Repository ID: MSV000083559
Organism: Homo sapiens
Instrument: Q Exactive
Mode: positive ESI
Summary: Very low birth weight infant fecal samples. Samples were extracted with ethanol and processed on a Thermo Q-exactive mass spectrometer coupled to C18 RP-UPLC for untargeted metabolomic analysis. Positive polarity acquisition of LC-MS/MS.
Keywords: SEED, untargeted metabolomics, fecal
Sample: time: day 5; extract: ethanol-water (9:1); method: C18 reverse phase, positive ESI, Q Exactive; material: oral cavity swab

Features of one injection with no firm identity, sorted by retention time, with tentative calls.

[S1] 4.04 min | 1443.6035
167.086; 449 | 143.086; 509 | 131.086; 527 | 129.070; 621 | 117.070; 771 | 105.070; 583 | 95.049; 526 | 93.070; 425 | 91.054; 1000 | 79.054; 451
Small ions: 143.086 C11H11+, 131.086 C10H11+, 129.070 C10H9+, 117.070 C9H9+, 105.070 C8H9+, 93.070 C7H9+, 91.054 C7H7+, 79.054 C6H7+. Possible markers: 91.054 (benzyl or tropylium). No confident formula. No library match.

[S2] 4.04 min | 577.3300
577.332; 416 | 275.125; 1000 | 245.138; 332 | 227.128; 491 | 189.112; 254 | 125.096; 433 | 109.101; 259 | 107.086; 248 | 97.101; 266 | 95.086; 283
Small ions: 109.101 C8H13+, 107.086 C8H11+, 97.101 C7H13+, 95.086 C7H11+. No confident formula. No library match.

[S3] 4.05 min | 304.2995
304.299; 1000 = C21H38N+ (precursor) | 212.237; 259 = C14H30N+ (loss of C7H8) | 109.101; 56 = C8H13+ (loss of C13H25N) | 107.086; 59 = C8H11+ (loss of C13H27N) | 95.086; 80 = C7H11+ | 91.054; 512 = C7H7+ | 81.070; 87 = C6H9+ | 71.086; 51 = C5H11+ | 69.070; 51 = C5H9+ | 58.066; 179 = C3H8N+
[M]+ of C21H38N; probably Benzododecinium, CCCCCCCCCCCC[N+](C)(C)Cc1ccccc1 or a near isomer. This scan alone may not settle the call. Estimated probability 0.73.
Candidates for C21H38N [M]+, with the chance of each: Benzododecinium, CCCCCCCCCCCC[N+](C)(C)Cc1ccccc1 (73%); other (27%)

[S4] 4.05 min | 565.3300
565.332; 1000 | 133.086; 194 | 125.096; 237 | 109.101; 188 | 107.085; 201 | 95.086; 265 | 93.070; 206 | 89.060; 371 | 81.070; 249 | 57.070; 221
Small ions: 133.086 C6H13O3+, 109.101 C8H13+, 107.085 C8H11+, 95.086 C7H11+, 93.070 C7H9+, 89.060 C4H9O2+, 81.070 C6H9+, 57.070 C4H9+. Possible markers: 133.086 (polyethylene glycol unit), 89.060 (polyethylene glycol unit). Ranked ion formulas (unconfirmed): C31H50O7P+, score 0.29. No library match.

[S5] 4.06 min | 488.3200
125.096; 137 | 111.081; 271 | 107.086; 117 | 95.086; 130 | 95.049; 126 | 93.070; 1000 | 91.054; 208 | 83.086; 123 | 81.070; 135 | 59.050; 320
Small ions: 107.086 C8H11+, 95.086 C7H11+, 93.070 C7H9+, 91.054 C7H7+, 83.086 C6H11+, 81.070 C6H9+, 59.050 C3H7O+. Possible markers: 91.054 (benzyl or tropylium). Ranked ion formulas (unconfirmed): C25H46NO8+, score 0.29. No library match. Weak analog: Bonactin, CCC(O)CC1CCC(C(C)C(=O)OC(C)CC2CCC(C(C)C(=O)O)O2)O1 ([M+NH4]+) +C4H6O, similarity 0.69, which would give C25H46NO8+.

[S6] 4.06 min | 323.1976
267.135; 66 = C11H24O5P+ (loss of C4H8) | 211.073; 222 = C7H16O5P+ (loss of C8H16) | 193.062; 45 = C7H14O4P+ (loss of C8H18O) | 155.010; 140 = C3H8O5P+ (loss of C12H24) | 137.000; 1000 = C3H6O4P+ (loss of C12H26O) | 71.086; 30
[M+H]+ of C15H31O5P, probably butyl 3-dibutoxyphosphorylpropanoate, CCCCOC(=O)CCP(=O)(OCCCC)OCCCC. Class: Organic phosphonic acids and derivatives. Estimated probability 0.73.
Candidates for C15H31O5P [M+H]+, with the chance of each: butyl 3-dibutoxyphosphorylpropanoate, CCCCOC(=O)CCP(=O)(OCCCC)OCCCC (73%); other (27%)

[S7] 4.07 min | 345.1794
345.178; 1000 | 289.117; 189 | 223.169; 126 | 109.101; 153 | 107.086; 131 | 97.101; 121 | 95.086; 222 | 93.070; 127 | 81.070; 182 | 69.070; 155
Mass differences fit C4H8 to 289.117. Small ions: 109.101 C8H13+, 107.086 C8H11+, 97.101 C7H13+, 95.086 C7H11+, 93.070 C7H9+, 81.070 C6H9+, 69.070 C5H9+. Ranked ion formulas (unconfirmed): C19H25N2O4+, score 0.12. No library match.

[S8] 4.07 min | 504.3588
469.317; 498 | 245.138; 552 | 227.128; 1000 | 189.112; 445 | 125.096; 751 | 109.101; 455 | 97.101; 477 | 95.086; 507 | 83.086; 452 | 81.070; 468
Small ions: 109.101 C8H13+, 97.101 C7H13+, 95.086 C7H11+, 83.086 C6H11+, 81.070 C6H9+. No confident formula. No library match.

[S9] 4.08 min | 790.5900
233.175; 37 | 175.133; 127 = C9H19O3+ | 117.091; 365 = C6H13O2+ | 115.075; 51 = C6H11O2+ | 59.050; 1000 = C3H7O+ | 57.034; 79 = C3H5O+
[M+NH4]+ of C39H80O14, probably CC(O)COC(C)COC(C)COC(C)COC(C)COC(C)COC(C)COC(C)COC(C)COC(C)COC(C)COC(C)COC(C)CO. Class: Organooxygen compounds. Estimated probability 0.77.
Candidates for C39H80O14 [M+NH4]+, with the chance of each: CC(O)COC(C)COC(C)COC(C)COC(C)COC(C)COC(C)COC(C)COC(C)COC(C)COC(C)COC(C)COC(C)CO (77%); other (23%)

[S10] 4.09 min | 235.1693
235.169; 1000 = C15H23O2+ (precursor) | 217.195; 11 | 180.110; 35 | 179.107; 306 = C11H15O2+ (loss of C4H8) | 123.044; 16 = C7H7O2+ (loss of C8H16) | 95.085; 11 | 58.074; 9 | 57.070; 229 = C4H9+ (loss of C11H14O2)
[M+H]+ of C15H22O2, probably 3,5-Ditert-butyl-4-hydroxybenzaldehyde, CC(C)(C)c1cc(C=O)cc(C(C)(C)C)c1O. Estimated probability 0.88.
Candidates for C15H22O2 [M+H]+, with the chance of each: 3,5-Ditert-butyl-4-hydroxybenzaldehyde, CC(C)(C)c1cc(C=O)cc(C(C)(C)C)c1O (88%); 3,5-Di-tert-butylsalicylaldehyde, CC(C)(C)c1cc(C=O)c(O)c(C(C)(C)C)c1 (6%); other (6%)

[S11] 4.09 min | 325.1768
269.115; 36 | 213.052; 370 = C6H14O6P+ (loss of C8H16) | 156.990; 1000 = C2H6O6P+ (loss of C12H24) | 138.979; 368 = C2H4O5P+ (loss of C12H26O) | 110.984; 31 | 98.984; 176 = H4O4P+ | 95.086; 47 = C7H11+ | 81.070; 47 = C6H9+ | 57.070; 53 = C4H9+
Likely formula C14H29O6P ([M+H]+, ion C14H30O6P+). Class: Organic phosphonic acids and derivatives. Estimated probability 0.89.

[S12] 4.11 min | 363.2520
363.252; 1000 = C22H35O4+ (precursor) | 164.079; 184 | 163.075; 208 = C10H11O2+ | 109.101; 176 = C8H13+ | 107.086; 137 = C8H11+ | 105.034; 207 = C7H5O+ | 99.080; 140 = C6H11O+ | 95.086; 197 = C7H11+ | 93.070; 119 = C7H9+ | 81.070; 157 = C6H9+
Ion formula C22H35O4+; adduct and structure open. This scan alone may not settle the call. Estimated probability 0.95.

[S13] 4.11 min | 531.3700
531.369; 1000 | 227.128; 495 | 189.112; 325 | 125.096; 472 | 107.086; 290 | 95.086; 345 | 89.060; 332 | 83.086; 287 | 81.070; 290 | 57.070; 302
Small ions: 107.086 C8H11+, 95.086 C7H11+, 89.060 C4H9O2+, 83.086 C6H11+, 81.070 C6H9+, 57.070 C4H9+. Possible markers: 89.060 (polyethylene glycol unit). No confident formula. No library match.

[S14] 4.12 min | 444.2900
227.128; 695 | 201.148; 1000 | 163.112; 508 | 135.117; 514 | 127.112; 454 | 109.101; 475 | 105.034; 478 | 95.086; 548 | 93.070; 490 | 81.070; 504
Small ions: 135.117 C10H15+, 109.101 C8H13+, 95.086 C7H11+, 93.070 C7H9+, 81.070 C6H9+. No confident formula. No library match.

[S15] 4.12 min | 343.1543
164.079; 110 | 163.075; 1000 = C10H11O2+ (loss of C10H12O3) | 106.037; 61 | 105.033; 840 = C7H5O+
[M+H]+ of C20H22O5; best candidate, uncertain: Di(propylene glycol) dibenzoate, CC(COCC(C)OC(=O)c1ccccc1)OC(=O)c1ccccc1. Class: Benzene and substituted derivatives. Estimated probability 0.61.
Candidates for C20H22O5 [M+H]+, with the chance of each: Di(propylene glycol) dibenzoate, CC(COCC(C)OC(=O)c1ccccc1)OC(=O)c1ccccc1 (61%); 2-(2-benzoyloxypropoxy)propyl benzoate, CC(COC(=O)c1ccccc1)OCC(C)OC(=O)c1ccccc1 (11%); 3-(3-benzoyloxypropoxy)propyl benzoate, O=C(OCCCOCCCOC(=O)c1ccccc1)c1ccccc1 (10%); 2-(1-benzoyloxypropan-2-yloxy)propyl benzoate, CC(COC(=O)c1ccccc1)OC(C)COC(=O)c1ccccc1 (9%); other (9%)
